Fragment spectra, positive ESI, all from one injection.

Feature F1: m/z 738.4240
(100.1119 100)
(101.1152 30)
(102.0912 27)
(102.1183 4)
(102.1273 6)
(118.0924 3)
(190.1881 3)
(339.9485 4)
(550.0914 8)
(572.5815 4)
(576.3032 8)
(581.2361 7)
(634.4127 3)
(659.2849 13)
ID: Ranked ion formulas (unconfirmed): C35H64NO15+ 0.38. Fragments with one fitting formula: 102.1273 C6H16N+, 102.0912 C5H12NO+, 100.1119 C6H14N+. RT 24.2 min.

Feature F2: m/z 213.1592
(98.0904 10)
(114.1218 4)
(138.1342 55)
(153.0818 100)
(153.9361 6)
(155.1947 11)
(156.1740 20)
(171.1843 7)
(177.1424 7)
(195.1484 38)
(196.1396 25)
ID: Composition C11H21N2O2+; not identified further. This scan alone may not settle the call. Much of the strong signal is not assigned to this ion. RT 25.5 min.

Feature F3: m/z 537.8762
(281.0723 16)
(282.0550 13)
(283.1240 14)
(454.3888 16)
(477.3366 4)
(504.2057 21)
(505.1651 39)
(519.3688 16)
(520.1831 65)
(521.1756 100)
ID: Likely inorganic or metal-containing ion. This scan alone may not settle the call. RT 24.5 min.

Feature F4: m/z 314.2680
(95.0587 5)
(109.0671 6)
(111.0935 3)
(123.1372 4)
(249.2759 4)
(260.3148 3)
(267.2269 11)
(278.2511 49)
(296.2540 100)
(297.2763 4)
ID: Composition C18H36NO3+; not identified further. This scan alone may not settle the call. RT 23.8 min.

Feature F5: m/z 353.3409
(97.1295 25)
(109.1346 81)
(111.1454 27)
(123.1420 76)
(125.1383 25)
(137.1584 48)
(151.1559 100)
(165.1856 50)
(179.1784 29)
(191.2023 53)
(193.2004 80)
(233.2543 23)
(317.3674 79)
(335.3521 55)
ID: Composition C23H45O2+; not identified further. This scan alone may not settle the call. Much of the strong signal is not assigned to this ion. RT 24.8 min.

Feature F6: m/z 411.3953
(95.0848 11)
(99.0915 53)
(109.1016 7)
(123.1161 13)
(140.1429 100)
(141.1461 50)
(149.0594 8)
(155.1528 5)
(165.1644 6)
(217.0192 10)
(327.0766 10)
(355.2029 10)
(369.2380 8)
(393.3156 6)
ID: Fragments with one fitting formula: 165.1644 C12H21+, 140.1429 C9H18N+, 123.1161 C9H15+, 109.1016 C8H13+, 99.0915 C5H11N2+, 95.0848 C7H11+. RT 24.9 min.

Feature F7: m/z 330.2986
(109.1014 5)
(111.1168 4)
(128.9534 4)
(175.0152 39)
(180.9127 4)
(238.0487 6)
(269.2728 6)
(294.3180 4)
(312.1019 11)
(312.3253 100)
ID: Ion formula probably C19H40NO3+. RT 24.5 min.

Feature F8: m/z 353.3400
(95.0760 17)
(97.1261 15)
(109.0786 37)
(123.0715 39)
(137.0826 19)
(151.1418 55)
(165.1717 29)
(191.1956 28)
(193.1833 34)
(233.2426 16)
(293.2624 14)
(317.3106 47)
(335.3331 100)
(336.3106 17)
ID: Composition C23H45O2+; not identified further. This scan alone may not settle the call. Much of the strong signal is not assigned to this ion. RT 25.9 min.

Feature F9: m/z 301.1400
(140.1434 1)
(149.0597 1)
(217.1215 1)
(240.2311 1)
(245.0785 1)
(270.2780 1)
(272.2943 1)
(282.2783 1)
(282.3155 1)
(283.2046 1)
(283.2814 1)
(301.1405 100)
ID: C16H22NaO4+; most likely C16H22O4 as [M+Na]+. No structure assigned. RT 23.8 min.

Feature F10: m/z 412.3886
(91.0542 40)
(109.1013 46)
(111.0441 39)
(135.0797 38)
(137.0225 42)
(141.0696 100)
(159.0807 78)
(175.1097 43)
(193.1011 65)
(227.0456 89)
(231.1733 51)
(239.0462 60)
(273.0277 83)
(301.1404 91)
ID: Fragments with one fitting formula: 141.0696 C11H9+, 111.0441 C6H7O2+, 109.1013 C8H13+, 91.0542 C7H7+. Possible markers: 91.0542 (benzyl or tropylium). RT 25.3 min.

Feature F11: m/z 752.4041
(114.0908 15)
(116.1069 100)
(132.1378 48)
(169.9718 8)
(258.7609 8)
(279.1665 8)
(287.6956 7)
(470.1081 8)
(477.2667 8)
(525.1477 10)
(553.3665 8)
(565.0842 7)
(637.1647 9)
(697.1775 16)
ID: Fragments with one fitting formula: 132.1378 C7H18NO+, 116.1069 C6H14NO+. RT 24.3 min.

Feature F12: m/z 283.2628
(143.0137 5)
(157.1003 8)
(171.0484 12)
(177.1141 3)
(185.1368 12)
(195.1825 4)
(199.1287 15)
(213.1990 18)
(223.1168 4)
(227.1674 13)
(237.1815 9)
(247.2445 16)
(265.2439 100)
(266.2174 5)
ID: Composition C18H35O2+; not identified further. This scan alone may not settle the call. Much of the strong signal is not assigned to this ion. RT 24.8 min.

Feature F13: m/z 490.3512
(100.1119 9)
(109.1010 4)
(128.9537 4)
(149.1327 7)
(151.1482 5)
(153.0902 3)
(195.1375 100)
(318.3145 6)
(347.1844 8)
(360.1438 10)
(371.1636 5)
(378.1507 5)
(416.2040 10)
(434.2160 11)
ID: Ranked ion formulas (unconfirmed): C29H48NO5+ 0.65. If C29H48NO5+: fragments: 347.1844 C20H27O5+, 318.3145 C22H40N+, 195.1375 C12H19O2+, 151.1482 C11H19+, 149.1327 C11H17+, 109.1010 C8H13+, 100.1119 C6H14N+. RT 25.1 min.

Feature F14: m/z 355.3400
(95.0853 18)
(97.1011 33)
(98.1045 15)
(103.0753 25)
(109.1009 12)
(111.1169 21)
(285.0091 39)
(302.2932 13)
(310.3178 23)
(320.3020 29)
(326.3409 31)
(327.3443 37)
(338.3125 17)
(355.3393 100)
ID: Fragments with one fitting formula: 111.1169 C8H15+, 109.1009 C8H13+, 103.0753 C5H11O2+, 97.1011 C7H13+, 95.0853 C7H11+. RT 25.4 min.

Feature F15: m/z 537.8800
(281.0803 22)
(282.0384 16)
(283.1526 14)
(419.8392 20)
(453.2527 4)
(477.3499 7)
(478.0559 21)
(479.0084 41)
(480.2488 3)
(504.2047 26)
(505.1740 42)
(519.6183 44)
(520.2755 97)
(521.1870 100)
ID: Likely inorganic or metal-containing ion. This scan alone may not settle the call. RT 25.8 min.

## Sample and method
Source: Homo sapiens
Instrument: LTQ Orbitrap Velos
Method: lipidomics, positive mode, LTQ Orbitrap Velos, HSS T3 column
Time: 48 h
Extract: MPLEx chloroform/methanol, organic phase
Material: primary human airway epithelial cells
Treatment: mock infection
Dataset: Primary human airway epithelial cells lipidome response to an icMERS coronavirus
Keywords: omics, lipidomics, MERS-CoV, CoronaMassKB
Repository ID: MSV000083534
